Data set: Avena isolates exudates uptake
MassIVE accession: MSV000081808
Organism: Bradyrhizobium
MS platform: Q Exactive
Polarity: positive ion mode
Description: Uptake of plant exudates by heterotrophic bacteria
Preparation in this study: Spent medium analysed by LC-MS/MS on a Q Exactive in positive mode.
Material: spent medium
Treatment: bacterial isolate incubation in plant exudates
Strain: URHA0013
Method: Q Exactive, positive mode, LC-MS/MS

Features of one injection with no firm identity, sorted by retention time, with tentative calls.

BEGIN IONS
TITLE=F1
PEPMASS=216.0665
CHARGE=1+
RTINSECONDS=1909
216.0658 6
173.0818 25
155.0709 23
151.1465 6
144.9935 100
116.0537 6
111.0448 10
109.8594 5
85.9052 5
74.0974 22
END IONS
Formula: undetermined. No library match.

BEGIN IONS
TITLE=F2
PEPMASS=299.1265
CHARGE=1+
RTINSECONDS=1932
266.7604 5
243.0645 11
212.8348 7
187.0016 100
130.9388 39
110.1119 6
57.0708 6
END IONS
Fragments with one fitting formula: 57.0708 C4H9+. Formula: undetermined. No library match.

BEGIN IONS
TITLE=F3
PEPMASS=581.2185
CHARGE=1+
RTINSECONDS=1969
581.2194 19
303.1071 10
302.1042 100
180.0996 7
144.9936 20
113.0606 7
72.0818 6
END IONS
Fragments with one fitting formula: 113.0606 C6H9O2+, 72.0818 C4H10N+. Formula: undetermined. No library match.

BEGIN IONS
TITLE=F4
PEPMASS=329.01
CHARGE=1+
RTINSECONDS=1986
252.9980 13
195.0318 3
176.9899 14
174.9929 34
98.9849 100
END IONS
Formula: undetermined. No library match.

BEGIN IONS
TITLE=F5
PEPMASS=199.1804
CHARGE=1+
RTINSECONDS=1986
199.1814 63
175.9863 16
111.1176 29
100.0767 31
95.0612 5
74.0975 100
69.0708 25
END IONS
Fragments with one fitting formula: 111.1176 C8H15+, 100.0767 C5H10NO+, 74.0975 C4H12N+, 69.0708 C5H9+. Formula: undetermined. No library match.

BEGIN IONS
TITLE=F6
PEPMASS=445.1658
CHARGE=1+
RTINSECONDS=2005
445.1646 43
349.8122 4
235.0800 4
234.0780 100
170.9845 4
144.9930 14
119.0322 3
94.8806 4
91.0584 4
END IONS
Formula: undetermined. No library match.

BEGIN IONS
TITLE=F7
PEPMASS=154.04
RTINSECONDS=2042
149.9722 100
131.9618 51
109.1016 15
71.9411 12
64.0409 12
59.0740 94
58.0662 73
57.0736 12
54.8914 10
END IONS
Formula: undetermined. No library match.

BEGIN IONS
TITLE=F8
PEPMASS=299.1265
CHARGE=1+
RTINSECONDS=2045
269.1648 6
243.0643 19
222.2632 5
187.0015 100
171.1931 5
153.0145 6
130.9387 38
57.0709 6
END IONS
Fragments with one fitting formula: 57.0709 C4H9+. Formula: undetermined. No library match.

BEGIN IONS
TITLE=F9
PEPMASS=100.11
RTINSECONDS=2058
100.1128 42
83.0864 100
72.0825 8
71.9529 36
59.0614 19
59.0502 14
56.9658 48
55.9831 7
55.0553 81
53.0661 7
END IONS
Formula: undetermined. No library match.

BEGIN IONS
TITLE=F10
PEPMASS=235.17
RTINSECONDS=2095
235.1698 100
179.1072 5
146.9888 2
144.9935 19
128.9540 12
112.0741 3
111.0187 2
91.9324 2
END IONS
Formula: undetermined. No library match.

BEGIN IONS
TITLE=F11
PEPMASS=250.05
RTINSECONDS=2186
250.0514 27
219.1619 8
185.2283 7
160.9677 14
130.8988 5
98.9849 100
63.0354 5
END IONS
Likely inorganic or metal-containing ion.

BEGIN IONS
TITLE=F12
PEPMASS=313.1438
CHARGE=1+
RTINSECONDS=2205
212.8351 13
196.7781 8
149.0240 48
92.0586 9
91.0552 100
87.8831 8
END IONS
Fragments with one fitting formula: 91.0552 C7H7+. Possible markers: 91.0552 (benzyl or tropylium). Formula: undetermined. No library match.

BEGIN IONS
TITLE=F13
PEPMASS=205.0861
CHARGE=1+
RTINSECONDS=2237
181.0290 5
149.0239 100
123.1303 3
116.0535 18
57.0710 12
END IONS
Formula: undetermined. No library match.

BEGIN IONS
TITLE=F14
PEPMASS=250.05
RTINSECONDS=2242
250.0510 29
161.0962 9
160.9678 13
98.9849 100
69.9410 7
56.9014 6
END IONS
Likely inorganic or metal-containing ion.

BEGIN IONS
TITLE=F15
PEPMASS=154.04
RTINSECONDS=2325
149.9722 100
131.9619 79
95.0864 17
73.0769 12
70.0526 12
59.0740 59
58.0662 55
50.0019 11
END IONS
Fragments with one fitting formula: 73.0769 C3H9N2+. Formula: undetermined. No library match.

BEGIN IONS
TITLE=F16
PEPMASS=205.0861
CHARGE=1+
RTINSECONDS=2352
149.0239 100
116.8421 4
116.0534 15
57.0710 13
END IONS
Formula: undetermined. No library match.

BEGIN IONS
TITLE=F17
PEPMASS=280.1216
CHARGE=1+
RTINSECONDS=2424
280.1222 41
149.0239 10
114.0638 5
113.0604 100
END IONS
Fragments with one fitting formula: 113.0604 C6H9O2+. Formula: undetermined. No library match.

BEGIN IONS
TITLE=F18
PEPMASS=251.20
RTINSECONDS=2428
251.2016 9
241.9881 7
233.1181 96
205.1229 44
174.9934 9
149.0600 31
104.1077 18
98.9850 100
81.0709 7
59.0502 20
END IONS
Fragments with one fitting formula: 81.0709 C6H9+, 59.0502 C3H7O+. Formula: undetermined. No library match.

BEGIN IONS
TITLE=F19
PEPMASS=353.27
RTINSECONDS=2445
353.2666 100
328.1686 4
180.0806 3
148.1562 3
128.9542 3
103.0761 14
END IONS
Fragments with one fitting formula: 148.1562 C5H18N5+, 103.0761 C5H11O2+. Formula: undetermined. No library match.

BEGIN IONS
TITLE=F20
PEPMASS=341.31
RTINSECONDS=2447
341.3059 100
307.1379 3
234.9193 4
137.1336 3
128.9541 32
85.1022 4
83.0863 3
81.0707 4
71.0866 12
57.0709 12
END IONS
Fragments with one fitting formula: 137.1336 C10H17+, 85.1022 C6H13+, 83.0863 C6H11+, 81.0707 C6H9+, 71.0866 C5H11+, 57.0709 C4H9+. Formula: undetermined. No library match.

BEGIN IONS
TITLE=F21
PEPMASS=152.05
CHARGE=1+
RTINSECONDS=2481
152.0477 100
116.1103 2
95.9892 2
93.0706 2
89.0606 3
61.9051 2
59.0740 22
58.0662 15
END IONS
Fragments with one fitting formula: 89.0606 C4H9O2+. Formula: undetermined. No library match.

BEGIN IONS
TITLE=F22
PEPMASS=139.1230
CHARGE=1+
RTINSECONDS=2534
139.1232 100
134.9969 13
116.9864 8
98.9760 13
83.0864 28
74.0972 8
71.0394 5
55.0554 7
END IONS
Fragments with one fitting formula: 83.0864 C6H11+, 74.0972 C4H12N+. Formula: undetermined. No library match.

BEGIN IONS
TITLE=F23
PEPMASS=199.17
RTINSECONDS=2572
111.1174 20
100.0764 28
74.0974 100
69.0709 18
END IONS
Fragments with one fitting formula: 111.1174 C8H15+, 69.0709 C5H9+. Formula: undetermined. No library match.

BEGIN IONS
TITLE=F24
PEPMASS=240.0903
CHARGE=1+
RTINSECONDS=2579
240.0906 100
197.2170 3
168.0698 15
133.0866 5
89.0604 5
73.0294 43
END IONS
Fragments with one fitting formula: 133.0866 C6H13O3+, 89.0604 C4H9O2+, 73.0294 C3H5O2+. Formula: undetermined. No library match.
